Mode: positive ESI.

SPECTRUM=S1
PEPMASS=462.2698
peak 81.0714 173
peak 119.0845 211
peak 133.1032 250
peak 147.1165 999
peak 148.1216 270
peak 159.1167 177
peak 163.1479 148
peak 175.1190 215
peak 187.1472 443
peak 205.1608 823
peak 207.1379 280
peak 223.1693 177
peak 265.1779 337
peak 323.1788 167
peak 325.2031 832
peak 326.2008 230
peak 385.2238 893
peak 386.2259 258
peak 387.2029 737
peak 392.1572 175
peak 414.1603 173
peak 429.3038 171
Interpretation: Tentative composition C20H41NNaO9+. Another ion of the same compound would help confirm this. Eluted at 4.9 min.

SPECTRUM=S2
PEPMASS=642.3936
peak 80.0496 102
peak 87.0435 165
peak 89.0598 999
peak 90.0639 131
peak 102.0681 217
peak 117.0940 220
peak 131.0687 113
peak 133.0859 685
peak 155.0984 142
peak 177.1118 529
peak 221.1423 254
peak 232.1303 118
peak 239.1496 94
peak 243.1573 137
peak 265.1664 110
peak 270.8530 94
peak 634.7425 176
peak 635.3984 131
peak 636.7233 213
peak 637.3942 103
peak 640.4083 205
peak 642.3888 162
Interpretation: By mass alone: 89.0598 C4H9O2+, 80.0496 C5H6N+. Commonly read as 89.0598 (polyethylene glycol unit), though other structures fit. Eluted at 3.9 min.

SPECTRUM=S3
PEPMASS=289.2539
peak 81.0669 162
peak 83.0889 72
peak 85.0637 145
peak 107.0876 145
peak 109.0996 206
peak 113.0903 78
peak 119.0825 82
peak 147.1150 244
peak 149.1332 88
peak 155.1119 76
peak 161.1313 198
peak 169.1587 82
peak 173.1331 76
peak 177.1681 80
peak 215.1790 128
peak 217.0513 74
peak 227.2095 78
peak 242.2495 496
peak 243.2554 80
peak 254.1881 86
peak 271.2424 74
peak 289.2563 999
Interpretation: Losses from the precursor: H2O to 271.2424. By mass alone: 173.1331 C13H17+, 169.1587 C11H21O+, 149.1332 C11H17+. Eluted at 4.9 min.

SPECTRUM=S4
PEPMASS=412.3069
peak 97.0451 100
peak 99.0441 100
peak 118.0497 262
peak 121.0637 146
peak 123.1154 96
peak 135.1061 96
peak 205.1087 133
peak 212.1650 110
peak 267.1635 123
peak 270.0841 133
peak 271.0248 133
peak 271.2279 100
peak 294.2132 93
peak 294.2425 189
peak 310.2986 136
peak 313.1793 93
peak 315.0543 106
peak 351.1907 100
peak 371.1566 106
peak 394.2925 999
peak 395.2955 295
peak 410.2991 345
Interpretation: Tentative composition C23H42NO5+. Eluted at 4.8 min.

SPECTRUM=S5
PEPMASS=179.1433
peak 93.0681 71
peak 95.0169 71
peak 95.0859 71 "C7H11+ (loss of C5H8O)"
peak 105.0719 57
peak 119.0498 78
peak 119.0843 104
peak 123.0718 45
peak 135.1172 45 "C10H15+ (loss of C2H4O)"
peak 137.0922 47
peak 151.1128 83 "C10H15O+ (loss of C2H4)"
peak 161.1329 545 "C12H17+ (loss of H2O)"
peak 179.1440 999 "C12H19O+ precursor"
Interpretation: Likely formula C12H18O ([M+H]+, ion C12H19O+). This scan alone may not settle the call. Eluted at 5.1 min.

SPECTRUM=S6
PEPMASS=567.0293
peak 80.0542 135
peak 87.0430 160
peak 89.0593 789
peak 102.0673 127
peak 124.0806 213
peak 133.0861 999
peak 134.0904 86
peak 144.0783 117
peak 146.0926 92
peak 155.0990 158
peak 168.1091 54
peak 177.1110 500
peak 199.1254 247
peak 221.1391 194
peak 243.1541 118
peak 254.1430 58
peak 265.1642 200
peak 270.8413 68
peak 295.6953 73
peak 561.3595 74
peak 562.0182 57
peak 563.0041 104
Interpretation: By mass alone: 146.0926 C5H12N3O2+, 89.0593 C4H9O2+. Commonly read as 89.0593 (polyethylene glycol unit), though other structures fit. Eluted at 3.8 min.

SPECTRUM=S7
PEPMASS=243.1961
peak 81.0725 102
peak 85.0999 75
peak 90.0913 99
peak 93.0692 87 "C7H9+"
peak 95.0847 490 "C7H11+"
peak 97.1049 80
peak 105.0710 72 "C8H9+"
peak 109.0730 94
peak 109.1009 522 "C8H13+"
peak 123.1193 201
peak 137.1733 72
peak 147.1246 107
peak 150.0732 82
peak 157.1239 85
peak 165.1637 554 "C12H21+ (loss of C2H6O3)"
peak 183.1389 85 "C11H19O2+ (loss of C3H8O)"
peak 183.1746 999 "C12H23O+ (loss of C2H4O2)"
peak 184.1780 147
peak 189.1649 85 "C14H21+ (loss of 3 H2O)"
peak 190.1628 77
peak 191.1873 82
peak 223.0611 77
Interpretation: Likely formula C14H26O3 ([M+H]+, ion C14H27O3+). This scan alone may not settle the call. Eluted at 4.6 min.

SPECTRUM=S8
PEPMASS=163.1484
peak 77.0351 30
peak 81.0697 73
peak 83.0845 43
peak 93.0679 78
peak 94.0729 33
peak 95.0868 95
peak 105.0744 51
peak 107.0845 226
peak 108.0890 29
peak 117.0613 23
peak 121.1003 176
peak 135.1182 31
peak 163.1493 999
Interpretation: Composition C12H19+; not identified further. This scan alone may not settle the call. Eluted at 4.9 min.

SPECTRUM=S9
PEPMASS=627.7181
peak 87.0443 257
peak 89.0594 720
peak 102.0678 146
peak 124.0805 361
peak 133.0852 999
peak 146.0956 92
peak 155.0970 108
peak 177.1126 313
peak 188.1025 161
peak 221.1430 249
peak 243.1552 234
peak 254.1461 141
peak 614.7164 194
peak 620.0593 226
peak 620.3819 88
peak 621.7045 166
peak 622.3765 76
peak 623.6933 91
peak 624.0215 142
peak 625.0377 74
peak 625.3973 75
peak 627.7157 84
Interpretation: By mass alone: 89.0594 C4H9O2+, 87.0443 C4H7O2+. Commonly read as 89.0594 (polyethylene glycol unit), though other structures fit. Eluted at 3.9 min.

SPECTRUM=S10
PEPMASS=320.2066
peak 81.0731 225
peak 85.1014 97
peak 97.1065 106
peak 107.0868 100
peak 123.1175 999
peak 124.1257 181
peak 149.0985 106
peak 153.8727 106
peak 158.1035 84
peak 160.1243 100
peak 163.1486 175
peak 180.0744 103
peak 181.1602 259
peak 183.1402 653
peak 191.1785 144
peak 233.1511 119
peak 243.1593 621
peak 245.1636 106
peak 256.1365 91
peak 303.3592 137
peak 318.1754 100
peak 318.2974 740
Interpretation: Tentative composition C15H30NO6+. This scan alone may not settle the call. Eluted at 4.9 min.

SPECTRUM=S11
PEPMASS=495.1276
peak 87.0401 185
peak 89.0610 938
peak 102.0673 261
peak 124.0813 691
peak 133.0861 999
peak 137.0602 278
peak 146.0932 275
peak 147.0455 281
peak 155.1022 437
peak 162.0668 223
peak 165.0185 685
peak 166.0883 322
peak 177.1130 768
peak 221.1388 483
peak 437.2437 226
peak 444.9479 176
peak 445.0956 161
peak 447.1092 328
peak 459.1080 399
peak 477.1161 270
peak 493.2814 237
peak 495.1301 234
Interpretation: Losses from the precursor: H2O to 477.1161, 2 H2O to 459.1080. By mass alone: 137.0602 C8H9O2+. Eluted at 3.9 min.

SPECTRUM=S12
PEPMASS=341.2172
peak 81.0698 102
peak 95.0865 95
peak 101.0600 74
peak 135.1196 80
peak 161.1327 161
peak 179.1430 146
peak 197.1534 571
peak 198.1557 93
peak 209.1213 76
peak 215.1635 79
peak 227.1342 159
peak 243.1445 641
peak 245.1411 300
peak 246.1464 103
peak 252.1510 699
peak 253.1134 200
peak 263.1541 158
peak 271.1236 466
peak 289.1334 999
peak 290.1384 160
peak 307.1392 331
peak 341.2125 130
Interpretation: By mass alone: 101.0600 C5H9O2+, 81.0698 C6H9+. Eluted at 5.2 min.

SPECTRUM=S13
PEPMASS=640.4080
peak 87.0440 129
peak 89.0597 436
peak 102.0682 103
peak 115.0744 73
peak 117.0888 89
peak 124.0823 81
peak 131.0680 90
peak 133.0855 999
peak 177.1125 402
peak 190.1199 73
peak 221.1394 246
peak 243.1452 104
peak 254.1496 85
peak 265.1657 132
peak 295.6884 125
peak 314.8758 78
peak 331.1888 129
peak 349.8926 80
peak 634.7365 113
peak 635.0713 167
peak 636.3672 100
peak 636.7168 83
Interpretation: By mass alone: 89.0597 C4H9O2+, 87.0440 C4H7O2+. Commonly read as 89.0597 (polyethylene glycol unit), though other structures fit. Eluted at 3.9 min.

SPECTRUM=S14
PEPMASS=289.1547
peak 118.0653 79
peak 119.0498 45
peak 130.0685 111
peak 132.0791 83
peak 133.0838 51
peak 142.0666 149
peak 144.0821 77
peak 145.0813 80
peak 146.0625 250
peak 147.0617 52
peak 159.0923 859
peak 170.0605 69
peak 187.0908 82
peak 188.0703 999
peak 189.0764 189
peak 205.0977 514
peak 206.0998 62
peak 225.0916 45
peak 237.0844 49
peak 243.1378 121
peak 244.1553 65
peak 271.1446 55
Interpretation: Candidate ion formulas, none certain: C16H21N2O3+ 0.88. If right, neutral C16H20N2O3, [M+H]+. Under C16H21N2O3+: assigned ions: 271.1446 C16H19N2O2+, 225.0916 C15H13O2+, 205.0977 C11H13N2O2+, 188.0703 C11H10NO2+, 170.0605 C11H8NO+, 159.0923 C10H11N2+, 119.0498 C8H7O+, 118.0653 C8H8N+. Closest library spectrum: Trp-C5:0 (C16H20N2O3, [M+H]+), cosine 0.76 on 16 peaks; too weak to name it. Eluted at 3.8 min.

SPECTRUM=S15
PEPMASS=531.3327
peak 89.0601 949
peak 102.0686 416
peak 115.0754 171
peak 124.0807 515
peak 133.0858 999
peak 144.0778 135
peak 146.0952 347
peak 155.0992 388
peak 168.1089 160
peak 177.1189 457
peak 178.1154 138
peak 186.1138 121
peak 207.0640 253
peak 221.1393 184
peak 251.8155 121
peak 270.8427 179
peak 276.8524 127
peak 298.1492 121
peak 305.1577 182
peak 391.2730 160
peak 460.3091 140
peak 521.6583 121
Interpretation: Tentative composition C31H47O7+. Eluted at 4.0 min.

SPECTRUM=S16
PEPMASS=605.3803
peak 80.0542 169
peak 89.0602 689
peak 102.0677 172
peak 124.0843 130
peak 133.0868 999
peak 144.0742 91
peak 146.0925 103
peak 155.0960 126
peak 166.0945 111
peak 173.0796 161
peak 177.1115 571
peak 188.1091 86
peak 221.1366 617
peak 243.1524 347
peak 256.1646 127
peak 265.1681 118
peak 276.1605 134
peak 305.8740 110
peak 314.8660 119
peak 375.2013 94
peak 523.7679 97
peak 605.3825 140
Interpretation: By mass alone: 146.0925 C5H12N3O2+, 89.0602 C4H9O2+. Commonly read as 89.0602 (polyethylene glycol unit), though other structures fit. Eluted at 3.9 min.

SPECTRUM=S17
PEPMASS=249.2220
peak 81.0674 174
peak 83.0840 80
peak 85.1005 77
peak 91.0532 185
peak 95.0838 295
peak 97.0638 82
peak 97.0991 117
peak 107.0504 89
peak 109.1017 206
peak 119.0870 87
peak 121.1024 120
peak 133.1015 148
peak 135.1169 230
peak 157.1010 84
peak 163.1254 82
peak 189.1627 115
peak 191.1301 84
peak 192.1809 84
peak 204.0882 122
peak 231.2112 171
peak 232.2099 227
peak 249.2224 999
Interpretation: Tentative composition C17H29O+. Eluted at 5.2 min.

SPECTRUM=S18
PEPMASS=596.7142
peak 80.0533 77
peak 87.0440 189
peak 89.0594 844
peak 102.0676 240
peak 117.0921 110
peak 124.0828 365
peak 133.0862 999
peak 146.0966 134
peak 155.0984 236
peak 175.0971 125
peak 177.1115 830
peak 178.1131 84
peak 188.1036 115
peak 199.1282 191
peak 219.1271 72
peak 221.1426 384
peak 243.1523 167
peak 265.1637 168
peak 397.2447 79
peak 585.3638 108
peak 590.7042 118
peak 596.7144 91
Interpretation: By mass alone: 146.0966 C10H12N+, 89.0594 C4H9O2+, 87.0440 C4H7O2+. Commonly read as 89.0594 (polyethylene glycol unit), though other structures fit. Eluted at 3.9 min.

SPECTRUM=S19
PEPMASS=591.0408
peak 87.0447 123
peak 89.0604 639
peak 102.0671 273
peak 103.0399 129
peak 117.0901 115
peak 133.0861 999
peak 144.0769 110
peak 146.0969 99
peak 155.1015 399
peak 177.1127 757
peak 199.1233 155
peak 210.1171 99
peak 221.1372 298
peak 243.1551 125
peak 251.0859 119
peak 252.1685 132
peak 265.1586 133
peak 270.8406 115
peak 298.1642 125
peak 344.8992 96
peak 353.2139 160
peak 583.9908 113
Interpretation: By mass alone: 146.0969 C10H12N+, 144.0769 C5H10N3O2+, 89.0604 C4H9O2+, 87.0447 C4H7O2+. Commonly read as 89.0604 (polyethylene glycol unit), though other structures fit. Eluted at 3.9 min.

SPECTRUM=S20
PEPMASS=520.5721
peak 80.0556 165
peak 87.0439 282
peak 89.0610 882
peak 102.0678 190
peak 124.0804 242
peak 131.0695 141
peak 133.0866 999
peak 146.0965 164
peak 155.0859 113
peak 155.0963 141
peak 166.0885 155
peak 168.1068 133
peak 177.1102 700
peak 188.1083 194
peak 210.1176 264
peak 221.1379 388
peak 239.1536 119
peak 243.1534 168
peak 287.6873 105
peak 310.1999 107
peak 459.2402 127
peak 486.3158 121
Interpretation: By mass alone: 155.0859 C12H11+, 146.0965 C10H12N+, 87.0439 C4H7O2+. Eluted at 4.0 min.

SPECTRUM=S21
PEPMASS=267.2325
peak 81.0692 394 "C6H9+"
peak 83.0860 131 "C6H11+"
peak 85.0632 98
peak 93.0699 194 "C7H9+"
peak 95.0857 713 "C7H11+"
peak 96.0871 156
peak 97.0641 175 "C6H9O+"
peak 97.0973 96
peak 109.1003 442
peak 121.1031 200
peak 123.1176 169 "C9H15+"
peak 131.9111 96
peak 133.1010 92
peak 135.1161 261 "C10H15+"
peak 149.1359 129
peak 150.1311 111
peak 151.1463 90
peak 184.1674 104
peak 249.2222 621 "C17H29O+ (loss of H2O)"
peak 250.2326 96
peak 263.1527 106
peak 267.2307 999 "C17H31O2+ precursor"
Interpretation: Likely formula C17H30O2 ([M+H]+, ion C17H31O2+). This scan alone may not settle the call. Eluted at 5.2 min.

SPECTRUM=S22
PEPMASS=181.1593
peak 79.0548 54 "C6H7+"
peak 83.0495 22 "C5H7O+ (loss of C7H14)"
peak 83.0848 14
peak 95.0862 70 "C7H11+ (loss of C5H10O)"
peak 97.0633 79
peak 97.0986 59
peak 99.0796 15
peak 107.0864 134 "C8H11+ (loss of C4H10O)"
peak 109.1015 29 "C8H13+ (loss of C4H8O)"
peak 111.1170 57 "C8H15+ (loss of C4H6O)"
peak 121.1022 75 "C9H13+ (loss of C3H8O)"
peak 123.1075 18
peak 124.0507 15
peak 125.0946 20
peak 128.9704 16
peak 129.9775 18
peak 135.0414 28
peak 163.1248 21
peak 163.1479 491 "C12H19+ (loss of H2O)"
peak 164.1490 16
peak 165.1530 24
peak 181.1587 999 "C12H21O+ precursor"
Interpretation: [M+H-H2O]+ of C12H22O2; a weak lead is 5-Dodecanolide, CCCCCCCC1CCCC(=O)O1 or something close to it. This scan alone may not settle the call. Eluted at 4.9 min.

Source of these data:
Sample origin: Homo sapiens
Acquired on: maXis impact HD
Study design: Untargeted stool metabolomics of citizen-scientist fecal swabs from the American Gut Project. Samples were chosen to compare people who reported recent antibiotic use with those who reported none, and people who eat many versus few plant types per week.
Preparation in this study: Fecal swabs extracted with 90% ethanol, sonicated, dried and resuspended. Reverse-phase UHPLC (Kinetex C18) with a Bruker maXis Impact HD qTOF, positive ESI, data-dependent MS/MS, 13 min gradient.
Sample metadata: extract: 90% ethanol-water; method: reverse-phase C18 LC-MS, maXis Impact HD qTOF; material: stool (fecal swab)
Project: American Gut Phase 1 - Metabolomics
MassIVE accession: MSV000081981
